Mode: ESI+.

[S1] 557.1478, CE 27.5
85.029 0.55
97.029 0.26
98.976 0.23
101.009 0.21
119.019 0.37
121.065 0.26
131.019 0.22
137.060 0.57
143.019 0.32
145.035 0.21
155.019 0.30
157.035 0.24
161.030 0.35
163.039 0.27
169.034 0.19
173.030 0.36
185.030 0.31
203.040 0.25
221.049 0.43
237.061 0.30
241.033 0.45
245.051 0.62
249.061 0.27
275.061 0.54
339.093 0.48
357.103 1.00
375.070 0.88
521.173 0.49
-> Tentative composition C22H30NaO15+. (p = 0.73).
Peak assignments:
375.070 C16H16NaO9+
357.103 C12H21O12+
339.093 C12H19O11+
275.061 C7H15O11+
249.061 C9H13O8+
245.051 C6H13O10+
241.033 C8H10NaO7+
237.061 C8H13O8+
203.040 C4H11O9+
185.030 C4H9O8+
173.030 C3H9O8+
169.034 C4H9O7+
163.039 C9H7O3+
157.035 C3H9O7+
155.019 C3H7O7+
143.019 C2H7O7+
137.060 C8H9O2+
121.065 C8H9O+
97.029 C5H5O2+
85.029 C4H5O2+

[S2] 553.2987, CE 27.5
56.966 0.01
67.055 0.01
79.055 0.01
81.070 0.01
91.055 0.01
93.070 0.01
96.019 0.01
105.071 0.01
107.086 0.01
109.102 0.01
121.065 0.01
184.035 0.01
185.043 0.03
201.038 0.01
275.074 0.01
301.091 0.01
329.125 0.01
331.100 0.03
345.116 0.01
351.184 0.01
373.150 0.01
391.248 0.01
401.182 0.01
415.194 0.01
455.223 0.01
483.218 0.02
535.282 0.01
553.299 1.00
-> A weak lead: MGMG 18:3;O, C27H46O10, [M+Na]+. (p = 0.57).
Peak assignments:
553.299 C27H46NaO10+ (precursor)
415.194 C18H32NaO9+
401.182 C19H29O9+
391.248 C21H36NaO5+
373.150 C17H25O9+
345.116 C13H22NaO9+
331.100 C12H20NaO9+
275.074 C9H16NaO8+
201.038 C6H10NaO6+
185.043 C6H10NaO5+
121.065 C8H9O+
109.102 C8H13+
107.086 C8H11+
105.071 C8H9+
93.070 C7H9+
91.055 C7H7+
81.070 C6H9+
79.055 C6H7+
67.055 C5H7+

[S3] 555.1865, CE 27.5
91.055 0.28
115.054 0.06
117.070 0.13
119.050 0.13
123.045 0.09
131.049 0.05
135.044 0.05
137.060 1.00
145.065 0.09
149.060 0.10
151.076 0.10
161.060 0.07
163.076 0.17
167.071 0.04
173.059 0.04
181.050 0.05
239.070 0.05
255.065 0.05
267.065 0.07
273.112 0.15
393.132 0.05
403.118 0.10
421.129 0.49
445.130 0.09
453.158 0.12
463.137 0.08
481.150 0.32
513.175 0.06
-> Tentative composition C29H31O11+. (p = 0.83).
Peak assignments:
513.175 C27H29O10+
481.150 C26H25O9+
445.130 C26H21O7+
421.129 C24H21O7+
403.118 C24H19O6+
273.112 C16H17O4+
267.065 C16H11O4+
255.065 C15H11O4+
239.070 C15H11O3+
181.050 C9H9O4+
173.059 C11H9O2+
167.071 C9H11O3+
163.076 C10H11O2+
161.060 C10H9O2+
151.076 C9H11O2+
149.060 C9H9O2+
145.065 C10H9O+
137.060 C8H9O2+
135.044 C8H7O2+
131.049 C9H7O+
123.045 C7H7O2+
119.050 C8H7O+
117.070 C9H9+
115.054 C9H7+
91.055 C7H7+

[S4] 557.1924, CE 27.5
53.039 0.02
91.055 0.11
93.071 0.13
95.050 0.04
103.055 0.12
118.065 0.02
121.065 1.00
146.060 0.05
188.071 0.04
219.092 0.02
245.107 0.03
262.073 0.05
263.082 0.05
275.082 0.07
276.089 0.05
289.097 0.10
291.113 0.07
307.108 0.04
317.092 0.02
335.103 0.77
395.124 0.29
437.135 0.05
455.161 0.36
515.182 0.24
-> Tentative composition C31H29N2O8+. (p = 0.59).
Peak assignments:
515.182 C29H27N2O7+
455.161 C27H23N2O5+
437.135 C23H21N2O7+
395.124 C21H19N2O6+
335.103 C19H15N2O4+
291.113 C18H15N2O2+
289.097 C18H13N2O2+
275.082 C17H11N2O2+
263.082 C16H11N2O2+
146.060 C9H8NO+
121.065 C8H9O+
103.055 C8H7+
93.071 C7H9+
91.055 C7H7+

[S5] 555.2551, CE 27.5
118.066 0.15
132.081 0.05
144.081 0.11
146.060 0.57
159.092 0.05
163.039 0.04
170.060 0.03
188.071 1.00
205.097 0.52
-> Tentative formulas, best first: C26H39N2O11+ 0.61. The first would be C26H35NO11 as [M+NH4]+. Assuming C26H39N2O11+: assigned ions: 205.097 C11H13N2O2+, 188.071 C11H10NO2+, 159.092 C10H11N2+, 146.060 C9H8NO+, 144.081 C10H10N+, 132.081 C9H10N+, 118.066 C8H8N+. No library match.

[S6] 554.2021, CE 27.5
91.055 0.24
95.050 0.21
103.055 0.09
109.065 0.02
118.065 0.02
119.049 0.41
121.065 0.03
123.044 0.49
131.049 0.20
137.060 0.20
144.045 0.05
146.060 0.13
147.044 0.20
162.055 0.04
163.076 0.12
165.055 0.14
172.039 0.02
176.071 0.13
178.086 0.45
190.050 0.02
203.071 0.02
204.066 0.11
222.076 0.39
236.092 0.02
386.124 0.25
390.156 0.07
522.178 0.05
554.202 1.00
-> Likely formula C29H31NO10 ([M+H]+, ion C29H32NO10+). (p = 0.82).
Peak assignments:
554.202 C29H32NO10+ (precursor)
522.178 C28H28NO9+
390.156 C20H24NO7+
386.124 C20H20NO7+
222.076 C11H12NO4+
204.066 C11H10NO3+
190.050 C10H8NO3+
178.086 C10H12NO2+
176.071 C10H10NO2+
172.039 C10H6NO2+
165.055 C9H9O3+
163.076 C10H11O2+
162.055 C9H8NO2+
147.044 C9H7O2+
146.060 C9H8NO+
144.045 C9H6NO+
137.060 C8H9O2+
131.049 C9H7O+
123.044 C7H7O2+
121.065 C8H9O+
119.049 C8H7O+
103.055 C8H7+
95.050 C6H7O+
91.055 C7H7+

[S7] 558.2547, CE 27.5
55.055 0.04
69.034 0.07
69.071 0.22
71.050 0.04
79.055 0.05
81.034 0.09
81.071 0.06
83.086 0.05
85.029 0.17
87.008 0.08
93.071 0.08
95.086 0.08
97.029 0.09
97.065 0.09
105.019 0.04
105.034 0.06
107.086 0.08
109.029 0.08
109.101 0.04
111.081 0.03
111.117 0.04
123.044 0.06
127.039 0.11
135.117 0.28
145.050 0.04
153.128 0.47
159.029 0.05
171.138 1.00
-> Likely formula C26H36O12 ([M+NH4]+, ion C26H40NO12+). (p = 0.74).
Peak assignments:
171.138 C10H19O2+
159.029 C6H7O5+
153.128 C10H17O+
145.050 C6H9O4+
135.117 C10H15+
127.039 C6H7O3+
123.044 C7H7O2+
109.101 C8H13+
109.029 C6H5O2+
107.086 C8H11+
105.034 C7H5O+
105.019 C3H5O4+
97.065 C6H9O+
97.029 C5H5O2+
95.086 C7H11+
93.071 C7H9+
87.008 C3H3O3+
85.029 C4H5O2+
83.086 C6H11+
81.071 C6H9+
81.034 C5H5O+
79.055 C6H7+
69.071 C5H9+
69.034 C4H5O+

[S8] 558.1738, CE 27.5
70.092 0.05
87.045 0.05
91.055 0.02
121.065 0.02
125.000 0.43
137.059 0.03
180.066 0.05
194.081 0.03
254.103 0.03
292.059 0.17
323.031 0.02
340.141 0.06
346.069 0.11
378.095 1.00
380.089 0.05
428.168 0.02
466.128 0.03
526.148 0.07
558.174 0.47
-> Small ions: 87.045 C4H7O2+. Tentative formulas, best first: C29H29NNaO9+ 0.35; C26H33KNO10+ 0.10. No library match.

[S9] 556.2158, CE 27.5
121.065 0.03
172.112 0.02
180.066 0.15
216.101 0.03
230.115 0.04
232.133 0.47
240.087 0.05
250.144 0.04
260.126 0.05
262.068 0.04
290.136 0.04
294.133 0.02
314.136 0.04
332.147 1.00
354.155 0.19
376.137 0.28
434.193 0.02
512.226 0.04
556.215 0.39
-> Tentative formulas, best first: C22H39NO13P+ 0.53; C27H35NNaO10+ 0.28. Assuming C22H39NO13P+: main product ions: 376.137 C12H27NO10P+, 354.155 C17H24NO7+, 332.147 C11H27NO8P+, 262.068 C6H17NO8P+, 260.126 C8H23NO6P+, 240.087 C11H14NO5+, 232.133 C14H18NO2+, 230.115 C7H21NO5P+, 180.066 C9H10NO3+. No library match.

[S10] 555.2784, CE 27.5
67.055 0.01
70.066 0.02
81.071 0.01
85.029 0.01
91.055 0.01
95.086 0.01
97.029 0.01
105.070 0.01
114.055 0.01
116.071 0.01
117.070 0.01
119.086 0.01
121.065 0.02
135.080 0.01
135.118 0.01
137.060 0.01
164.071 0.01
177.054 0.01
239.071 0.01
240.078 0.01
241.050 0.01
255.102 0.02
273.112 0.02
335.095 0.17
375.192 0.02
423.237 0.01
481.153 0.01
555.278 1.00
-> Small ions: 121.065 C8H9O+, 97.029 C5H5O2+, 91.055 C7H7+, 81.071 C6H9+. Formula: undetermined. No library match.

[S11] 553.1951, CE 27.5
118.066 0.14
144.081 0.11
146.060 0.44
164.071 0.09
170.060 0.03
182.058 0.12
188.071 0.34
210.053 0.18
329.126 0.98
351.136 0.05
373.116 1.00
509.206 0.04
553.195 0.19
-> Small ions: 144.081 C10H10N+, 118.066 C8H8N+. Formula: undetermined. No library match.

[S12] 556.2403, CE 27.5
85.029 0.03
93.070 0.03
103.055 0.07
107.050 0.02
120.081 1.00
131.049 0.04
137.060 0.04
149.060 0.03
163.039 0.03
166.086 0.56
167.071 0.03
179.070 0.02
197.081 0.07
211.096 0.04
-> Tentative formulas, best first: C26H38NO12+ 0.56. The first would be C26H34O12 as [M+NH4]+. Assuming C26H38NO12+: assigned ions: 211.096 C11H15O4+, 197.081 C10H13O4+, 166.086 C9H12NO2+, 103.055 C8H7+. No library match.

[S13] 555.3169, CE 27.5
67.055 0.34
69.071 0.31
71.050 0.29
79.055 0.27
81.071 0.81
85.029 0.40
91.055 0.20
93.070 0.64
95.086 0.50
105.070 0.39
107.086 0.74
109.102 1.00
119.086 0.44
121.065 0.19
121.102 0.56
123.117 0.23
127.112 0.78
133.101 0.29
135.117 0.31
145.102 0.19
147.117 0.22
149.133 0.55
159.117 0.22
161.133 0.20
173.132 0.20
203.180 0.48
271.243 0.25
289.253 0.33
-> Likely formula C29H46O10 ([M+H]+, ion C29H47O10+). (p = 0.75).
Peak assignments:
289.253 C20H33O+
271.243 C20H31+
203.180 C15H23+
173.132 C13H17+
161.133 C12H17+
159.117 C12H15+
149.133 C11H17+
147.117 C11H15+
145.102 C11H13+
135.117 C10H15+
133.101 C10H13+
127.112 C8H15O+
123.117 C9H15+
121.102 C9H13+
121.065 C8H9O+
119.086 C9H11+
109.102 C8H13+
107.086 C8H11+
105.070 C8H9+
95.086 C7H11+
93.070 C7H9+
91.055 C7H7+
85.029 C4H5O2+
81.071 C6H9+
79.055 C6H7+
71.050 C4H7O+
69.071 C5H9+
67.055 C5H7+

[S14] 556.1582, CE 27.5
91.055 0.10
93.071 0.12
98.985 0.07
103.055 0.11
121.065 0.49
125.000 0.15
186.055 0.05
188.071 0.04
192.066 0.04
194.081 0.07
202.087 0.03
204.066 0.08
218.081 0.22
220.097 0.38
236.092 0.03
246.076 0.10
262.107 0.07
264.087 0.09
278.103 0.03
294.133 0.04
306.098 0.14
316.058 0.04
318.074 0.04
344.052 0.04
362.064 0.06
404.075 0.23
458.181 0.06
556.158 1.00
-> Mass differences fit H3PO4 to 458.181. Small ions: 121.065 C8H9O+, 103.055 C8H7+, 93.071 C7H9+, 91.055 C7H7+. Often a marker: 91.055 (benzyl or tropylium); isomers are possible. Tentative formulas, best first: C24H31NO12P+ 0.23; C29H27NNaO9+ 0.15. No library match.

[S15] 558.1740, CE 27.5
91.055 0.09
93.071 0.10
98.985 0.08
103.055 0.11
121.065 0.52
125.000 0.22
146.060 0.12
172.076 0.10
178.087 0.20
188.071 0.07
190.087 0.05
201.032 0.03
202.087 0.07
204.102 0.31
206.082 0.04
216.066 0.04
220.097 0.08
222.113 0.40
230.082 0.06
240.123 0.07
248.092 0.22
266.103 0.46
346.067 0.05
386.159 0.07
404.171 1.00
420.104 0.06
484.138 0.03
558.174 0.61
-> Small ions: 121.065 C8H9O+, 103.055 C8H7+, 93.071 C7H9+, 91.055 C7H7+. Tentative formulas, best first: C24H33NO12P+ 0.26; C29H29NNaO9+ 0.13. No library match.

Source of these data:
Organism listed for the study: Osmanthus fragrans
Instrument: Q Exactive
Title: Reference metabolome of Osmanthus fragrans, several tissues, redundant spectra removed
